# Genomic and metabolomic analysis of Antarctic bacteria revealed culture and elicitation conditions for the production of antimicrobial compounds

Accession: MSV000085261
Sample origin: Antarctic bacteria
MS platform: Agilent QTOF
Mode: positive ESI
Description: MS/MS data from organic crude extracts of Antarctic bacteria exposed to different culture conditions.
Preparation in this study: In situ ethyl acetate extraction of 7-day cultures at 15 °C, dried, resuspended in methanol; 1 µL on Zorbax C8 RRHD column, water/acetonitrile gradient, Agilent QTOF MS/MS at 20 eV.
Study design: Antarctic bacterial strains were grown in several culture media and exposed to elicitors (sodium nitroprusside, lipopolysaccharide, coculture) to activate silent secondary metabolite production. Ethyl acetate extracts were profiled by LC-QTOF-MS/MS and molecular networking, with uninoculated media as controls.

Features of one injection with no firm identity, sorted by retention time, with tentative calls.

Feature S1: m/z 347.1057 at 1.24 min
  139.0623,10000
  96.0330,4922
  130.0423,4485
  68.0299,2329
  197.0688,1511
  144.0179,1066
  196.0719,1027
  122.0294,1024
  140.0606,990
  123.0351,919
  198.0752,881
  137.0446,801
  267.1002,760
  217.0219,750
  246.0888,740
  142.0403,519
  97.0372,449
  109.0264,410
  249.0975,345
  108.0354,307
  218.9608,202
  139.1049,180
Ion formula probably C20H16ClN4+. This scan alone may not settle the call. Some main peaks are unassigned, so the spectrum may be mixed.

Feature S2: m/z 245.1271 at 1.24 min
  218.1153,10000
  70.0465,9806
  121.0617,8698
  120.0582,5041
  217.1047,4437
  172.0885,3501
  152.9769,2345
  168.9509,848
The ion is C14H17N2O2+. This scan alone may not settle the call.

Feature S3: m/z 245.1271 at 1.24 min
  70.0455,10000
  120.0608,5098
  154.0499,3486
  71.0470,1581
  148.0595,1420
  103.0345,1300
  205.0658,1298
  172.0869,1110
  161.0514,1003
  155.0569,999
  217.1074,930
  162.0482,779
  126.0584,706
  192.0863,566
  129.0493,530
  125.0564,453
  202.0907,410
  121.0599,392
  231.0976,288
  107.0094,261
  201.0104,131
Ion formula probably C14H17N2O2+. This scan alone may not settle the call. Some main peaks are unassigned, so the spectrum may be mixed.
